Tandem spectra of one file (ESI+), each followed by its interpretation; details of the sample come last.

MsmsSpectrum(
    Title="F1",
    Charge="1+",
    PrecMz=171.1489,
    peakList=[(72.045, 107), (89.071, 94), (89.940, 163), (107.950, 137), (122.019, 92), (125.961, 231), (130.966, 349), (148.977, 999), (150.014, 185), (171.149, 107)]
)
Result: Tentative composition C9H19N2O+. Some main peaks are unassigned, so the spectrum may be mixed. RT 10 s.

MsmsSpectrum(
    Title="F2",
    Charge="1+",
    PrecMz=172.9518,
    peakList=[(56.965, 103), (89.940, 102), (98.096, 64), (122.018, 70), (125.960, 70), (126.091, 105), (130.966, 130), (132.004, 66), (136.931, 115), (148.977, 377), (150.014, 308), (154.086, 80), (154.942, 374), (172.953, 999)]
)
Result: Mass differences fit H2O to 154.942, 2 H2O to 136.931. No formula scored well. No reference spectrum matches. RT 44 s.

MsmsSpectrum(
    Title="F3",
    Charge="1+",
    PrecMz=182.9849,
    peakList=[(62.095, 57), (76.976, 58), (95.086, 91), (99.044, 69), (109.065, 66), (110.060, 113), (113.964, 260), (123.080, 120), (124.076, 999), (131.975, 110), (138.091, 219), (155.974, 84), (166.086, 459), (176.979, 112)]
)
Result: Probably not a sample metabolite as such: iron adduct ion, FeC5H7N2O2+. RT 77 s.

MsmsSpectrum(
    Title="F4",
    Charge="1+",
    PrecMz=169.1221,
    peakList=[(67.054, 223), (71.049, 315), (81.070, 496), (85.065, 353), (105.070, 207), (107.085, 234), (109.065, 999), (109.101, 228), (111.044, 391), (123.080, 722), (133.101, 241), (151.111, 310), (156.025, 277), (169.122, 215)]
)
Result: Likely formula C10H16O2 ([M+H]+, ion C10H17O2+). RT 144 s.
Chance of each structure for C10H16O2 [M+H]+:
diosphenol, CC1=C(O)C(=O)C(C(C)C)CC1: 0.09
Geranic acid, CC(C)=CCCC(C)=CC(=O)O: 0.05
Massoia lactone, CCCCCC1CC=CC(=O)O1: 0.04
not listed: 0.82
Annotated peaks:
m/z 67.054 C5H7+
m/z 71.049 C4H7O+
m/z 81.070 C6H9+
m/z 85.065 C5H9O+
m/z 105.070 C8H9+
m/z 107.085 C8H11+
m/z 109.065 C7H9O+
m/z 109.101 C8H13+
m/z 111.044 C6H7O2+
m/z 123.080 C8H11O+
m/z 133.101 C10H13+
m/z 151.111 C10H15O+
m/z 169.122 C10H17O2+ (precursor)

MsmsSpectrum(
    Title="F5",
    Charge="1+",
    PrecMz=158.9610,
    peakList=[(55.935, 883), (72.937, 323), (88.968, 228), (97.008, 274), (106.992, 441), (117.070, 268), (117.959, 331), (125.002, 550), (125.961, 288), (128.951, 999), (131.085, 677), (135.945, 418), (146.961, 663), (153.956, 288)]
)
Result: Reads as inorganic or metal-containing ion. RT 169 s.

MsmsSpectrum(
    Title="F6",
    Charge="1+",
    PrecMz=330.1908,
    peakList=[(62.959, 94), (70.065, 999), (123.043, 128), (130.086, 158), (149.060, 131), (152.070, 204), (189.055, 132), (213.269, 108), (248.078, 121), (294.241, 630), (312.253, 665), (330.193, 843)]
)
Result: Tentative composition C16H28NO6+. RT 177 s.

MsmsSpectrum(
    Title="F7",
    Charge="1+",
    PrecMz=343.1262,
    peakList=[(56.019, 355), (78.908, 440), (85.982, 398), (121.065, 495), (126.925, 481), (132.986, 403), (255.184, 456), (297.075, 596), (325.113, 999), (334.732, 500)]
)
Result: Tentative composition C16H20N2NaO5+. This ion alone may not settle the call. RT 202 s.

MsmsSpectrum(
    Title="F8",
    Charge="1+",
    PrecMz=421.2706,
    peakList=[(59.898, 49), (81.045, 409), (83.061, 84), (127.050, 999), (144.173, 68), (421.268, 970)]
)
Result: Tentative composition C23H37N2O5+. A better scan would help confirm this. RT 262 s.
Annotated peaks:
m/z 81.045 C4H5N2+
m/z 83.061 C4H7N2+
m/z 127.050 C5H7N2O2+
m/z 421.268 C23H37N2O5+ (precursor)

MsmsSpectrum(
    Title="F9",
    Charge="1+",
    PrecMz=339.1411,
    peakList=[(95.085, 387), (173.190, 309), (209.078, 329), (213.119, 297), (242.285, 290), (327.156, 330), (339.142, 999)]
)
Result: Tentative composition C15H24NaO7+. A better scan would help confirm this. RT 276 s.

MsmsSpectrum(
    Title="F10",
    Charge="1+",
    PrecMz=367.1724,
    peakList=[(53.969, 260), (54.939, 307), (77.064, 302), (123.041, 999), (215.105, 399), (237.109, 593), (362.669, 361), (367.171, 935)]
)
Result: Tentative composition C17H28NaO7+. This spectrum alone may not be enough to confirm it. RT 290 s.
Annotated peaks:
m/z 123.041 C5H8NaO2+
m/z 215.105 C12H16NaO2+
m/z 237.109 C11H18NaO4+
m/z 367.171 C17H28NaO7+ (precursor)

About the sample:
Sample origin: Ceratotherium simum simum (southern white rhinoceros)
MS platform: Q Exactive
Latitude and longitude as deposited: 32.88 N, 117.23 W
Sex: female
Material: feces
Setting: zoo
Health: healthy
Extract: methanol-water (1:1)
Method: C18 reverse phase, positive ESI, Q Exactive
Dataset: SD Zoo - Rhino fecal samples 2019
